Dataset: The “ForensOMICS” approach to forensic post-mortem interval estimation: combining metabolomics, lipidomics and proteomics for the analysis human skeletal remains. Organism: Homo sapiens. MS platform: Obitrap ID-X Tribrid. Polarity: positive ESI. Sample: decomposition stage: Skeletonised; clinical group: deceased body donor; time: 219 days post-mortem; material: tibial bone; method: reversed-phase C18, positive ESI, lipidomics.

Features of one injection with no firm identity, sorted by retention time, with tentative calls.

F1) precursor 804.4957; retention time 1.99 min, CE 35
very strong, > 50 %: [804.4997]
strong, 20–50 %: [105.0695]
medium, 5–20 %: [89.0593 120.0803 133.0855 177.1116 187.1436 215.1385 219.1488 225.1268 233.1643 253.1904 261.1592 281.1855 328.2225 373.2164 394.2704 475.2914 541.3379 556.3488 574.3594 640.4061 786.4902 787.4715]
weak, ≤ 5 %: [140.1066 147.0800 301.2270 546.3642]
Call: Low-mass fragments fit 140.1066 C8H14NO+, 120.0803 C8H10N+, 105.0695 C8H9+, 89.0593 C4H9O2+. Possible markers: 120.0803 (phenylalanine immonium), 89.0593 (polyethylene glycol unit).

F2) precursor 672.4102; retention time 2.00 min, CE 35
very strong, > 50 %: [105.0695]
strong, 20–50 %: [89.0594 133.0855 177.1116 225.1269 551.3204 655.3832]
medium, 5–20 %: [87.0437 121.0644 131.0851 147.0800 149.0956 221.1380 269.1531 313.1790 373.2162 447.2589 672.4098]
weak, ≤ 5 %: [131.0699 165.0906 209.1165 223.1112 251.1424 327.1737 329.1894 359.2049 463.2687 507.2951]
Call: Best ion formula, uncertain: C38H58NO9+. A better scan would help confirm this.
Candidates for C38H54O9 [M+NH4]+, with the chance of each: CC(OCCOCCOCCOCCOCCOCCOCCOCCOc1ccc(C(C)c2ccccc2)cc1)c1ccccc1 (in silico): 0.10 | none of these: 0.90
Peak assignments: 87.0437: C4H7O2+ | 105.0695: C8H9+ | 121.0644: C8H9O+ | 131.0851: C10H11+ | 147.0800: C10H11O+ | 149.0956: C10H13O+ | 165.0906: C10H13O2+ | 225.1269: C16H17O+ | 251.1424: C18H19O+ | 269.1531: C18H21O2+ | 313.1790: C20H25O3+ | 447.2589: C22H39O9+ | 551.3204: C30H47O9+ | 655.3832: C38H55O9+ (NH3 lost) | 672.4098: precursor

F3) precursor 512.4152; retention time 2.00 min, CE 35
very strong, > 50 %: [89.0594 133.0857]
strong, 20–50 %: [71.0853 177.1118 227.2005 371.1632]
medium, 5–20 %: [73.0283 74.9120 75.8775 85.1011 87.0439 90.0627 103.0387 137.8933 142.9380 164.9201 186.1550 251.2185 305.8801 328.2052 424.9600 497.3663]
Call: [M+NH4]+ of C26H54O8; a weak lead is Dodecylheptaglycol, CCCCCCCCCCCCOCCOCCOCCOCCOCCOCCOCCO or something close to it.
Candidates for C26H54O8 [M+NH4]+, with the chance of each: Dodecylheptaglycol, CCCCCCCCCCCCOCCOCCOCCOCCOCCOCCOCCO: 0.46 | none of these: 0.54
Peak assignments: 71.0853: C5H11+ | 73.0283: C3H5O2+ | 85.1011: C6H13+ | 87.0439: C4H7O2+ | 89.0594: C4H9O2+ | 103.0387: C4H7O3+ | 177.1118: C8H17O4+ | 227.2005: C14H27O2+

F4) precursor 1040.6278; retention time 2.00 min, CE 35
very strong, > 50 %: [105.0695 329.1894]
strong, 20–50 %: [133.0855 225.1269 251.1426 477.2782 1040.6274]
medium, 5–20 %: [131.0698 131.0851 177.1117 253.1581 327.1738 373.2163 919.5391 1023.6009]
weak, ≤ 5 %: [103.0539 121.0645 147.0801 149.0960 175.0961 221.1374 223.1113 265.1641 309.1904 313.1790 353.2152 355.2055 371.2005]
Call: Losses from the precursor: NH3 to 1023.6009. Low-mass fragments fit 131.0851 C10H11+, 131.0698 C6H11O3+, 105.0695 C8H9+.

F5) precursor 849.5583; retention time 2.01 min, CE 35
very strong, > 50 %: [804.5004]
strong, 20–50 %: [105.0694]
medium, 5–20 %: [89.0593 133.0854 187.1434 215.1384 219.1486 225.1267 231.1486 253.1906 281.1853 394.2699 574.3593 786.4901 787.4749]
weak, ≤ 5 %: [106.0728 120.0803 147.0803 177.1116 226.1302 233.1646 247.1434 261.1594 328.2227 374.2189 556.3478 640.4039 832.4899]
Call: Losses from the precursor: C2H7N to 804.5004. Low-mass fragments fit 105.0694 C8H9+, 89.0593 C4H9O2+. The spectrum may be mixed.

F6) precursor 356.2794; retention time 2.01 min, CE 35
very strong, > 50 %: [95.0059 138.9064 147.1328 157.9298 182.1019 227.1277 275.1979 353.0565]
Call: Ion formula C20H38NO4+; adduct and structure open. A better scan would help confirm this.

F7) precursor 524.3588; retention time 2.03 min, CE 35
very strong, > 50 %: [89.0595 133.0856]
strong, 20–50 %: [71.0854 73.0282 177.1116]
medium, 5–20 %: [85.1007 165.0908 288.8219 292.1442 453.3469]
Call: Low-mass fragments fit 165.0908 C10H13O2+, 89.0595 C4H9O2+, 85.1007 C6H13+, 73.0282 C3H5O2+, 71.0854 C5H11+. Possible markers: 89.0595 (polyethylene glycol unit). The spectrum may be mixed.

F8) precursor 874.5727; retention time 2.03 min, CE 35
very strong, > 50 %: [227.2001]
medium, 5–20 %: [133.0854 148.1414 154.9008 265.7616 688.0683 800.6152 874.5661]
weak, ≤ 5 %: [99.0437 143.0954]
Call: Best ion formula, uncertain: C42H84NO17+.
Peak assignments: 227.2001: C14H27O2+ | 874.5661: precursor

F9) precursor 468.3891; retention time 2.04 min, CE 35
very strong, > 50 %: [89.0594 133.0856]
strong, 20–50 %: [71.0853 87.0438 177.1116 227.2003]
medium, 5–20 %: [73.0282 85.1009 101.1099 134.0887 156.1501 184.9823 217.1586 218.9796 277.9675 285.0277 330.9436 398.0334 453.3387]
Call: Likely formula C24H50O7 ([M+NH4]+, ion C24H54NO7+). A better scan would help confirm this.
Candidates for C24H50O7 [M+NH4]+, with the chance of each: Hexaethylene glycol monododecyl ether, CCCCCCCCCCCCOCCOCCOCCOCCOCCOCCO: 0.28 | none of these: 0.72
Peak assignments: 71.0853: C5H11+ | 73.0282: C3H5O2+ | 85.1009: C6H13+ | 87.0438: C4H7O2+ | 217.1586: C15H21O+ | 227.2003: C14H27O2+

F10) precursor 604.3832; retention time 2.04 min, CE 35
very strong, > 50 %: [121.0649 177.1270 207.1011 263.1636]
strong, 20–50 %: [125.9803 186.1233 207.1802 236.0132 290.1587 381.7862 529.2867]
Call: Best ion formula, uncertain: C34H54NO8+. Likely class: Benzene and substituted derivatives.
Peak assignments: 121.0649: C8H9O+ | 177.1270: C12H17O+ | 207.1011: C12H15O3+ | 263.1636: C16H23O3+ | 290.1587: C13H24NO6+

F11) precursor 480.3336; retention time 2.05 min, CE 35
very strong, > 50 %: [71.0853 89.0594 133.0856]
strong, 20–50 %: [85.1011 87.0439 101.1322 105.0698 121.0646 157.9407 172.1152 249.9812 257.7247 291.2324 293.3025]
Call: Formula candidates: C24H50NO6S+, score 0.27. Low-mass fragments fit 121.0646 C8H9O+, 105.0698 C8H9+, 101.1322 C7H17+, 89.0594 C4H9O2+, 87.0439 C4H7O2+, 85.1011 C6H13+, 71.0853 C5H11+. Possible markers: 89.0594 (polyethylene glycol unit). The spectrum may be mixed.

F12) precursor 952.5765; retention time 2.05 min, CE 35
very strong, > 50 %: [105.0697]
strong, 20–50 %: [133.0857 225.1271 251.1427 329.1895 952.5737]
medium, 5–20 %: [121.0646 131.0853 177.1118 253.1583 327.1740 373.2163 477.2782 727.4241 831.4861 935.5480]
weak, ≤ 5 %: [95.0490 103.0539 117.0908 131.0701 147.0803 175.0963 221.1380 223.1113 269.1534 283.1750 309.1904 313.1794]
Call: Losses from the precursor: NH3 to 935.5480. Low-mass fragments fit 131.0853 C10H11+, 121.0646 C8H9O+, 105.0697 C8H9+.

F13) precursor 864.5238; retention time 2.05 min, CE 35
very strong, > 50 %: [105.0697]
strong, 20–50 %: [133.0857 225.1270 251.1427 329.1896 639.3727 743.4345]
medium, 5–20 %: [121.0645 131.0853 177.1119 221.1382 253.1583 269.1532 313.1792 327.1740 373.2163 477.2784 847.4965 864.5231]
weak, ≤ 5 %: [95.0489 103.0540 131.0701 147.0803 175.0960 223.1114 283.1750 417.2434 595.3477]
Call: Losses from the precursor: NH3 to 847.4965. Low-mass fragments fit 131.0853 C10H11+, 121.0645 C8H9O+, 105.0697 C8H9+.

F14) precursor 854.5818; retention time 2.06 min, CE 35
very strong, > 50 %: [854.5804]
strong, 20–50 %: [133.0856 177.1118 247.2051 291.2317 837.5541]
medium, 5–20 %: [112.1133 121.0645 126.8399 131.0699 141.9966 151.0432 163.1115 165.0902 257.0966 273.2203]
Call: Tentatively CCCCCCCCCc1ccc(OCCOCCOCCOCCOCCOCCOCCOCCOCCOCCOCCOCCOCCOCCO)cc1 (C43H80O15, [M+NH4]+). Likely class: Phenol ethers.
Candidates for C43H80O15 [M+NH4]+, with the chance of each: CCCCCCCCCc1ccc(OCCOCCOCCOCCOCCOCCOCCOCCOCCOCCOCCOCCOCCOCCO)cc1: 0.60 | CCC(C)CCC(CC)c1ccc(OCCOCCOCCOCCOCCOCCOCCOCCOCCOCCOCCOCCOCCOCCO)cc1: 0.03 | none of these: 0.37
Peak assignments: 121.0645: C8H9O+ | 131.0699: C6H11O3+ | 163.1115: C11H15O+ | 165.0902: C10H13O2+ | 177.1118: C8H17O4+ | 247.2051: C17H27O+ | 273.2203: C19H29O+ | 291.2317: C19H31O2+ | 837.5541: C43H81O15+ (NH3 lost) | 854.5804: precursor

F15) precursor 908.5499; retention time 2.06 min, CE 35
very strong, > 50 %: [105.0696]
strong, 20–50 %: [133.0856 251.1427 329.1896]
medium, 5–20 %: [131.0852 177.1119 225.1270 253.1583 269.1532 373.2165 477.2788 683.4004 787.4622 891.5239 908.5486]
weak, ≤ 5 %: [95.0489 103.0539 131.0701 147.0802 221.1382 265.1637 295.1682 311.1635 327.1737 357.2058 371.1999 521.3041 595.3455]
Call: Low-mass fragments fit 131.0852 C10H11+, 105.0696 C8H9+.

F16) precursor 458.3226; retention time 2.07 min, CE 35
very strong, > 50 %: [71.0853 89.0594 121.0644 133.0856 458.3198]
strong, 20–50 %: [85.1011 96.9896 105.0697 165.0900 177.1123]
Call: Best ion formula, uncertain: C26H45NNaO4+. This ion alone may not settle the call.
Peak assignments: 71.0853: C5H11+ | 85.1011: C6H13+ | 96.9896: C2H2NaO3+ | 105.0697: C8H9+ | 121.0644: C8H9O+ | 165.0900: C10H13O2+ | 458.3198: precursor

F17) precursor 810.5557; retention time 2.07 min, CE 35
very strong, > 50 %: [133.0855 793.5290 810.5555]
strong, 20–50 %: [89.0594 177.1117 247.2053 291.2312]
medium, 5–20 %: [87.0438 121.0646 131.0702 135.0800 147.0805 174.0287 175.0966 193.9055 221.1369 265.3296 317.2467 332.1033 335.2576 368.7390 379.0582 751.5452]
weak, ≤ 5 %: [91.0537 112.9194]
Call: [M+NH4]+ of C41H76O14; a weak lead is CCCCCCCCCc1ccc(OCCOCCOCCOCCOCCOCCOCCOCCOCCOCCOCCOCCOCCO)cc1 or something close to it.
Candidates for C41H76O14 [M+NH4]+, with the chance of each: CCCCCCCCCc1ccc(OCCOCCOCCOCCOCCOCCOCCOCCOCCOCCOCCOCCOCCO)cc1: 0.23 | CCCCCCC(C)(C)c1ccc(OCCOCCOCCOCCOCCOCCOCCOCCOCCOCCOCCOCCOCCO)cc1: 0.05 | CCC(C)CCC(CC)c1ccc(OCCOCCOCCOCCOCCOCCOCCOCCOCCOCCOCCOCCOCCO)cc1: 0.05 | CCCCCC(C)(CC)c1ccc(OCCOCCOCCOCCOCCOCCOCCOCCOCCOCCOCCOCCOCCO)cc1: 0.03 | none of these: 0.64
Peak assignments: 87.0438: C4H7O2+ | 89.0594: C4H9O2+ | 91.0537: C7H7+ | 121.0646: C8H9O+ | 131.0702: C6H11O3+ | 135.0800: C9H11O+ | 147.0805: C10H11O+ | 175.0966: C8H15O4+ | 177.1117: C8H17O4+ | 221.1369: C10H21O5+ | 247.2053: C17H27O+ | 291.2312: C19H31O2+ | 317.2467: C21H33O2+ | 335.2576: C21H35O3+ | 793.5290: C41H77O14+ (NH3 lost) | 810.5555: precursor

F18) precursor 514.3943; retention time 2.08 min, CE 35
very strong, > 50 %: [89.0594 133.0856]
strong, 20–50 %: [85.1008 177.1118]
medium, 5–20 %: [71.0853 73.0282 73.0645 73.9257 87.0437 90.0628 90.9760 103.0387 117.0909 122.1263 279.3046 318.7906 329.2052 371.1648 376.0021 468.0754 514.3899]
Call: [M+NH4]+ of C25H52O9; a weak lead is CCCCCCCCCOCCOCCOCCOCCOCCOCCOCCOCCO or something close to it. Likely class: Organooxygen compounds. The spectrum may be mixed.
Candidates for C25H52O9 [M+NH4]+, with the chance of each: CCCCCCCCCOCCOCCOCCOCCOCCOCCOCCOCCO: 0.27 | CC(C)CCCCCCOCCOCCOCCOCCOCCOCCOCCOCCO (in silico): 0.03 | none of these: 0.70
Peak assignments: 71.0853: C5H11+ | 73.0282: C3H5O2+ | 73.0645: C4H9O+ | 85.1008: C6H13+ | 87.0437: C4H7O2+ | 89.0594: C4H9O2+ | 103.0387: C4H7O3+ | 117.0909: C6H13O2+ | 177.1118: C8H17O4+ | 279.3046: C20H39+ | 514.3899: precursor

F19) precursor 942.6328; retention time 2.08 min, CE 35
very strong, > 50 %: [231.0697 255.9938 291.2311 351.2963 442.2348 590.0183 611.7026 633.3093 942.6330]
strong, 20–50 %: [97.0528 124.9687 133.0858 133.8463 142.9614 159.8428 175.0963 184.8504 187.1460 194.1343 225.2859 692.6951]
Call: Best ion formula, uncertain: C47H92NO17+. A better scan would help confirm this.
